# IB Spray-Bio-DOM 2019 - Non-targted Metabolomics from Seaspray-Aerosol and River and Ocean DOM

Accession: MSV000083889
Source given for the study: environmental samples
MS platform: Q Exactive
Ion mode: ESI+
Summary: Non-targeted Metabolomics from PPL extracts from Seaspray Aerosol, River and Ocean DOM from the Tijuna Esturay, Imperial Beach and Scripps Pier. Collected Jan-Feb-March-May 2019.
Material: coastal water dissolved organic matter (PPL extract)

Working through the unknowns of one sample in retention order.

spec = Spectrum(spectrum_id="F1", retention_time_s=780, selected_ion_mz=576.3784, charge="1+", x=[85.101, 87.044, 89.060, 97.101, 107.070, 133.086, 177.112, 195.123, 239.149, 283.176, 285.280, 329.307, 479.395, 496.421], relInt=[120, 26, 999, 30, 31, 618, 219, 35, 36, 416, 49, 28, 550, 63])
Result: [M+NH4]+ of C26H54O10S; a weak lead is CCCCCCCCCCCCCCOCCOCCOCCOCCOCCOCCOS(=O)(=O)O or something close to it. Estimated probability 0.54.
Peaks:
- 85.101 C6H13+
- 89.060 C4H9O2+
- 177.112 C8H17O4+
- 283.176 C12H27O7+
- 285.280 C18H37O2+
- 479.395 C26H55O7+ loss of H3NO3S
Possible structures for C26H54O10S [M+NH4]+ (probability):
- CCCCCCCCCCCCCCOCCOCCOCCOCCOCCOCCOS(=O)(=O)O 0.54
- none of these 0.46

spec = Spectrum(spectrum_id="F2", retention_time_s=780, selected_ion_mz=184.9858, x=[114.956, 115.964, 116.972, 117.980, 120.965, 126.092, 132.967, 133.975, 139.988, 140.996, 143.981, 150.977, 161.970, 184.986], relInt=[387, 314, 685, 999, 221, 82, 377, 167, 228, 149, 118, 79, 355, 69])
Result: Reads as inorganic or metal-containing ion. Estimated probability 0.80.

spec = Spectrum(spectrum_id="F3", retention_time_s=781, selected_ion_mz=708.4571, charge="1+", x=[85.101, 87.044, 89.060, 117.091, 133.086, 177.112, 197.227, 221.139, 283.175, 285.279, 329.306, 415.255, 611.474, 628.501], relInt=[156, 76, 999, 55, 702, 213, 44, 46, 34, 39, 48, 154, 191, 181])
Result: Likely formula C32H66O13S ([M+NH4]+, ion C32H70NO13S+). Likely class: Organic sulfuric acids and derivatives. Estimated probability 0.85.
Peaks:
- 85.101 C6H13+
- 87.044 C4H7O2+
- 89.060 C4H9O2+
- 117.091 C6H13O2+
- 177.112 C8H17O4+
- 197.227 C14H29+
- 221.139 C10H21O5+
- 329.306 C20H41O3+
- 415.255 C18H39O10+
- 611.474 C32H67O10+ loss of H3NO3S
Possible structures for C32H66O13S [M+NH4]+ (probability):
- CCCCCCCCCCCCCCOCCOCCOCCOCCOCCOCCOCCOCCOCCOS(=O)(=O)O 0.50
- none of these 0.50

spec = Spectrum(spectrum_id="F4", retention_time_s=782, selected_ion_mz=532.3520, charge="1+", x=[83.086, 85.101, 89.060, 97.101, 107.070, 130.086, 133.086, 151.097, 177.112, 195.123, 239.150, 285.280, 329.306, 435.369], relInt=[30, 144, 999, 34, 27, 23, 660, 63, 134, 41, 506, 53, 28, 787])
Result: [M+NH4]+ of C24H50O9S; a weak lead is CCCCCCCCCCCCCCOCCOCCOCCOCCOCCOS(=O)(=O)O or something close to it. Likely class: Organic sulfuric acids and derivatives. Estimated probability 0.58.
Peaks:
- 85.101 C6H13+
- 89.060 C4H9O2+
- 151.097 C6H15O4+
- 177.112 C8H17O4+
- 195.123 C8H19O5+
- 239.150 C10H23O6+
- 285.280 C18H37O2+
- 435.369 C24H51O6+ loss of H3NO3S
Possible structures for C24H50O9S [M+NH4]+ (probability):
- CCCCCCCCCCCCCCOCCOCCOCCOCCOCCOS(=O)(=O)O 0.58
- none of these 0.42

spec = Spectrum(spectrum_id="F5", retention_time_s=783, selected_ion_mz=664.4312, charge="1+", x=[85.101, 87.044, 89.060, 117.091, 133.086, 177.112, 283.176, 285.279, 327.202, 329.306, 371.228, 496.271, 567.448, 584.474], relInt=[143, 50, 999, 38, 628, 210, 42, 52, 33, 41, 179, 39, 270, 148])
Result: [M+NH4]+ of C30H62O12S; a weak lead is CCCCCCCCCCCCCCOCCOCCOCCOCCOCCOCCOCCOCCOS(=O)(=O)O or something close to it. Likely class: Organic sulfuric acids and derivatives. Estimated probability 0.69.
Peaks:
- 85.101 C6H13+
- 87.044 C4H7O2+
- 89.060 C4H9O2+
- 177.112 C8H17O4+
- 283.176 C12H27O7+
- 285.279 C18H37O2+
- 329.306 C20H41O3+
- 371.228 C16H35O9+
- 567.448 C30H63O9+ loss of H3NO3S
Possible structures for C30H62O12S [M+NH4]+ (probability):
- CCCCCCCCCCCCCCOCCOCCOCCOCCOCCOCCOCCOCCOS(=O)(=O)O 0.69
- none of these 0.31

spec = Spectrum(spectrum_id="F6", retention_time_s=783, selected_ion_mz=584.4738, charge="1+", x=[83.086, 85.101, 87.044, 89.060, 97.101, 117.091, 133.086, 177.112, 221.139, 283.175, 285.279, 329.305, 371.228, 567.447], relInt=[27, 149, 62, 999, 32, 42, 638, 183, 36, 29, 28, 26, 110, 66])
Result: [M+NH4]+ of C30H62O9; a weak lead is CCCCCCCCCCCCCCOCCOCCOCCOCCOCCOCCOCCOCCO or something close to it. Estimated probability 0.53.
Peaks:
- 85.101 C6H13+
- 87.044 C4H7O2+
- 89.060 C4H9O2+
- 117.091 C6H13O2+
- 177.112 C8H17O4+
- 371.228 C16H35O9+
- 567.447 C30H63O9+ loss of NH3
Possible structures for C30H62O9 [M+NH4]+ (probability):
- CCCCCCCCCCCCCCOCCOCCOCCOCCOCCOCCOCCOCCO 0.38
- none of these 0.62

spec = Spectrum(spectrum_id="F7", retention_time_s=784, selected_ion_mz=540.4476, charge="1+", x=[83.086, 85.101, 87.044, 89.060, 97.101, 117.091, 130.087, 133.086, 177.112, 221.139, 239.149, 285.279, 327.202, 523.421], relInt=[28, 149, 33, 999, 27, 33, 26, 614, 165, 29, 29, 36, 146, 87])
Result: [M+NH4]+ of C28H58O8; a weak lead is CCCCCCCCCCCCCCOCCOCCOCCOCCOCCOCCOCCO or something close to it. Likely class: Organooxygen compounds. Estimated probability 0.52.
Peaks:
- 85.101 C6H13+
- 327.202 C14H31O8+
- 523.421 C28H59O8+ loss of NH3
Possible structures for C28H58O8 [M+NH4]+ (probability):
- CCCCCCCCCCCCCCOCCOCCOCCOCCOCCOCCOCCO 0.33
- none of these 0.67

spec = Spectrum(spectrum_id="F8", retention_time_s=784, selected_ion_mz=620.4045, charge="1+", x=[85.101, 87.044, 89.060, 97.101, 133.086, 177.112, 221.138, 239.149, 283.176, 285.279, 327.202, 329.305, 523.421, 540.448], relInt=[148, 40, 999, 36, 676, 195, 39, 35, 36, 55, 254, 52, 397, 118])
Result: Likely CCCCCCCCCCCCCCOCCOCCOCCOCCOCCOCCOCCOS(=O)(=O)O or a close isomer (C28H58O11S, [M+NH4]+). Likely class: Organic sulfuric acids and derivatives. Estimated probability 0.72.
Peaks:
- 85.101 C6H13+
- 87.044 C4H7O2+
- 89.060 C4H9O2+
- 177.112 C8H17O4+
- 285.279 C18H37O2+
- 327.202 C14H31O8+
- 329.305 C20H41O3+
- 523.421 C28H59O8+ loss of H3NO3S
Possible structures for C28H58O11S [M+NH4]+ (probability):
- CCCCCCCCCCCCCCOCCOCCOCCOCCOCCOCCOCCOS(=O)(=O)O 0.72
- none of these 0.28

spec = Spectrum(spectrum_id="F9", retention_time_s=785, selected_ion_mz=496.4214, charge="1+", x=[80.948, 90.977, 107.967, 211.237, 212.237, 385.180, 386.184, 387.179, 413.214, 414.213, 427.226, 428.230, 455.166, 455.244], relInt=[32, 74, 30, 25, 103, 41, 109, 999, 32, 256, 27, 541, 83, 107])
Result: Ion formula C26H58NO7+; adduct and structure open. This scan alone may not settle the call. Much of the strong signal is not assigned to this ion.

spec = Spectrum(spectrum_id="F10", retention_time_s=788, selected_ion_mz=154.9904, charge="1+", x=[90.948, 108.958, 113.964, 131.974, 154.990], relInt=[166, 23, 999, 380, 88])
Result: Reads as inorganic or metal-containing ion. Estimated probability 0.80.

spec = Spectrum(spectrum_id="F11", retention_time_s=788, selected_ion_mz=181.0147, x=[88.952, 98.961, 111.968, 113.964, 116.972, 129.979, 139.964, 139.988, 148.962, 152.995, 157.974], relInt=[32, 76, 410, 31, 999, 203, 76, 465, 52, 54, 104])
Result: Reads as inorganic or metal-containing ion. Estimated probability 0.80.

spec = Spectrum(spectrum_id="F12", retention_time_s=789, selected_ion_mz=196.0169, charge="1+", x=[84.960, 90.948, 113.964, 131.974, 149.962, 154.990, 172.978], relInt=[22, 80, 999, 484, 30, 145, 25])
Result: Reads as inorganic or metal-containing ion. Estimated probability 0.80.

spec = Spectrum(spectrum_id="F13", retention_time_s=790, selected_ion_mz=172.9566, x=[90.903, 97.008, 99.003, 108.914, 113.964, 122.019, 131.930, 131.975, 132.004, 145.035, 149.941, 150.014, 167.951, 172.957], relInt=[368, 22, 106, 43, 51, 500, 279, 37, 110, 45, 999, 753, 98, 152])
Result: Probably not a sample metabolite as such: iron adduct ion, FeC4H6N2Cl+. This scan alone may not settle the call. Estimated probability 0.95.

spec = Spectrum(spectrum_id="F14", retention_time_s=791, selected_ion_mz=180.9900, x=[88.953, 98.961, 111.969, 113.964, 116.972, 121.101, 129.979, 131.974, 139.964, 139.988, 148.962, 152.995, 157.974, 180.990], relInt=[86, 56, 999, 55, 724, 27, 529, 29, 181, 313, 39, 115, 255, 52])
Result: Reads as inorganic or metal-containing ion. Estimated probability 0.80.

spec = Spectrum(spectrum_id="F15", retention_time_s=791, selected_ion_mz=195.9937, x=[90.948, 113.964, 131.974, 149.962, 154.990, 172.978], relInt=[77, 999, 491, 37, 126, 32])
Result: Reads as inorganic or metal-containing ion. Estimated probability 0.80.
